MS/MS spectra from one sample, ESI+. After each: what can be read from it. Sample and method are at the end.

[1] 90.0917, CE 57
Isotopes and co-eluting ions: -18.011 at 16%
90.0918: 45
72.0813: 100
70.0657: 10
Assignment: Tentatively Dimethylethanolamine, CN(C)CCO or a related isomer (C4H11NO, [M+H]+). Estimated probability 0.52. tR 55 s.
Chance of each structure for C4H11NO [M+H]+: Dimethylethanolamine, CN(C)CCO: 0.45; not listed: 0.55
Peak formulas, by exact mass: 90.0918 C4H12NO+ (precursor); 72.0813 C4H10N+

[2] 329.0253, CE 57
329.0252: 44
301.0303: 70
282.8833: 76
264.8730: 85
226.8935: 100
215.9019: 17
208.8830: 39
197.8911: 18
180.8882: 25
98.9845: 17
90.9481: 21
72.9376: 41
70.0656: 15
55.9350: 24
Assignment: Reads as inorganic or metal-containing ion. Estimated probability 0.80. The spectrum may be mixed. tR 28 s.

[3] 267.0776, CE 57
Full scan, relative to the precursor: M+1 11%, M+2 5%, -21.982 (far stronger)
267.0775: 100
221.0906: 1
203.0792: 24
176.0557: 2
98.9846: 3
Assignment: Best ion formula, uncertain: C10H16N2NaO3S+. Estimated probability 0.62. tR 70 s.
Chance of each structure for C10H16N2O3S [M+Na]+: Cyclo(L-Pro-OMet), C[S+]([O-])CCC1NC(=O)C2CCCN2C1=O: 0.37; not listed: 0.63
Peak formulas, by exact mass: 267.0775 C10H16N2NaO3S+ (precursor); 221.0906 C9H14N2NaO3+; 203.0792 C9H12N2NaO2+

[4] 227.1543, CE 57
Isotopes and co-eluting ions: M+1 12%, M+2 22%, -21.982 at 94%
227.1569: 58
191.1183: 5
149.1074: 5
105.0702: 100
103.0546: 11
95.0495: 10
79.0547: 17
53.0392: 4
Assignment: Low-mass fragments fit 149.1074 C9H13N2+, 105.0702 C8H9+, 103.0546 C8H7+, 79.0547 C6H7+. Formula: undetermined. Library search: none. tR 46 s.

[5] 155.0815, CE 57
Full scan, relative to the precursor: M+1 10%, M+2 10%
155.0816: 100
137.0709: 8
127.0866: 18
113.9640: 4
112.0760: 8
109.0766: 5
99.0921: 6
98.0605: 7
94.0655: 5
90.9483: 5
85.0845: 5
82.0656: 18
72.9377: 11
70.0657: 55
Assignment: Likely Cyclo-prolylglycine, O=C1NCC(=O)N2CCCC12 or a close isomer (C7H10N2O2, [M+H]+). Estimated probability 0.79. tR 42 s.
Chance of each structure for C7H10N2O2 [M+H]+: Cyclo-prolylglycine, O=C1NCC(=O)N2CCCC12: 0.79; not listed: 0.21
Peak formulas, by exact mass: 155.0816 C7H11N2O2+ (precursor); 137.0709 C7H9N2O+; 127.0866 C6H11N2O+; 112.0760 C6H10NO+; 109.0766 C6H9N2+; 99.0921 C5H11N2+; 98.0605 C5H8NO+; 94.0655 C6H8N+; 82.0656 C5H8N+; 70.0657 C4H8N+

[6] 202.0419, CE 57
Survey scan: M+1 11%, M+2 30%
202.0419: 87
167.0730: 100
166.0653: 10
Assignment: Likely formula C12H8ClN ([M+H]+, ion C12H9ClN+). Estimated probability 0.90. tR 53 s.
Peak formulas, by exact mass: 202.0419 C12H9ClN+ (precursor); 167.0730 C12H9N+•; 166.0653 C12H8N+

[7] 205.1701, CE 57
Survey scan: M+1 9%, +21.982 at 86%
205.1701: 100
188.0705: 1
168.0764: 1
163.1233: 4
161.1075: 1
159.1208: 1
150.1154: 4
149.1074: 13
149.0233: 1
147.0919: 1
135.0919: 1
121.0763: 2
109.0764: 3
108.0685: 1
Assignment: Likely formula C13H20N2 ([M+H]+, ion C13H21N2+). Estimated probability 0.85. tR 45 s.
Peak formulas, by exact mass: 205.1701 C13H21N2+ (precursor); 163.1233 C10H15N2+; 161.1075 C10H13N2+; 150.1154 C9H14N2+•; 149.1074 C9H13N2+; 147.0919 C9H11N2+; 135.0919 C8H11N2+; 121.0763 C7H9N2+; 109.0764 C6H9N2+

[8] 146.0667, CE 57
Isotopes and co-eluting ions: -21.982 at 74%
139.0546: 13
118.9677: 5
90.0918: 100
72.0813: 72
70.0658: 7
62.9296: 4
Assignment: Formula: undetermined. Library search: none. tR 54 s.

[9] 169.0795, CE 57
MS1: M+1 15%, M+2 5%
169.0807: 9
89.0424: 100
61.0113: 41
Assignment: Best ion formula, uncertain: C8H13N2S+. Estimated probability 0.74. tR 61 s.
Peak formulas, by exact mass: 169.0807 C8H13N2S+ (precursor); 89.0424 C4H9S+; 61.0113 C2H5S+

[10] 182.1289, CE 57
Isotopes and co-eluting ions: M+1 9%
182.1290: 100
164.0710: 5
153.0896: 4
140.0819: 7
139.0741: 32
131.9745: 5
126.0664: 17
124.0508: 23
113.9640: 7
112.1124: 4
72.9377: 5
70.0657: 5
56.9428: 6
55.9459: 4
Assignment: Likely formula C9H15N3O ([M+H]+, ion C9H16N3O+). Estimated probability 0.86. tR 46 s.
Peak formulas, by exact mass: 182.1290 C9H16N3O+ (precursor); 153.0896 C7H11N3O+•; 140.0819 C6H10N3O+; 139.0741 C6H9N3O+•; 126.0664 C5H8N3O+; 124.0508 C5H6N3O+; 112.1124 C7H14N+; 70.0657 C4H8N+

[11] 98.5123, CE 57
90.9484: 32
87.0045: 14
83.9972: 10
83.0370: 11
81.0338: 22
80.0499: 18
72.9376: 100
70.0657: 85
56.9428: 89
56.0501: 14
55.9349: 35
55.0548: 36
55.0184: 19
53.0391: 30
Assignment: Formula: undetermined. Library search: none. The spectrum may be mixed. tR 47 s.

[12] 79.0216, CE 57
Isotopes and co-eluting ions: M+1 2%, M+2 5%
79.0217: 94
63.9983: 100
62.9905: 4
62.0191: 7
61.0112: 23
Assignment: C2H6OS, seen as [M+H]+; assigned to Dimethyl sulfoxide, C[S+](C)[O-]. Estimated probability 0.90. tR 52 s.
Chance of each structure for C2H6OS [M+H]+: Dimethyl sulfoxide, C[S+](C)[O-]: 0.90; not listed: 0.10
Peak formulas, by exact mass: 79.0217 C2H7OS+ (precursor); 62.9905 CH3OS+; 61.0112 C2H5S+

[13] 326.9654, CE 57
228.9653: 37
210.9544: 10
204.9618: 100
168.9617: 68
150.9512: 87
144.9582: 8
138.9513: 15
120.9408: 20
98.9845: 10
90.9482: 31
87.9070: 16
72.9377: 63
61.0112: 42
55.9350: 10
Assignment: Reads as inorganic or metal-containing ion. Estimated probability 0.80. tR 35 s.

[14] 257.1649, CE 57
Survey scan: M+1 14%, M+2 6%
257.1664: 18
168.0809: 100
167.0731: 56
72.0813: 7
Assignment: Tentatively N,N-dimethyl-2-[phenyl(pyridin-2-yl)methoxy]ethanamine, CN(C)CCOC(c1ccccc1)c1ccccn1 (C16H20N2O, [M+H]+). Estimated probability 0.61. tR 56 s.
Chance of each structure for C16H20N2O [M+H]+: N,N-dimethyl-2-[phenyl(pyridin-2-yl)methoxy]ethanamine, CN(C)CCOC(c1ccccc1)c1ccccn1: 0.61; not listed: 0.39
Peak formulas, by exact mass: 257.1664 C16H21N2O+ (precursor); 168.0809 C12H10N+; 167.0731 C12H9N+•; 72.0813 C4H10N+

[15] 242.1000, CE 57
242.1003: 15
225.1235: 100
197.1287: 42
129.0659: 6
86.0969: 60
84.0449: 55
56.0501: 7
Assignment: The ion is C9H17NNaO5+. Another ion of the same compound would help confirm this. Much of the strong signal is not assigned to this ion. The spectrum may be mixed. tR 57 s.

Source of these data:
MS platform: Thermo Q Exactive HF hybrid Orbitrap
Preparation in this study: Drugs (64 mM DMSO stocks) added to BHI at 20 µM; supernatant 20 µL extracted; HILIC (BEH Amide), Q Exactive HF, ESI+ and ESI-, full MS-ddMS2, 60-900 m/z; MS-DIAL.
Sample metadata: run type: medium control; medium: Brain Heart Infusion; material: bacterial growth medium; treatment: Carbinoxaminemaleate; dose: 20 µM
Study: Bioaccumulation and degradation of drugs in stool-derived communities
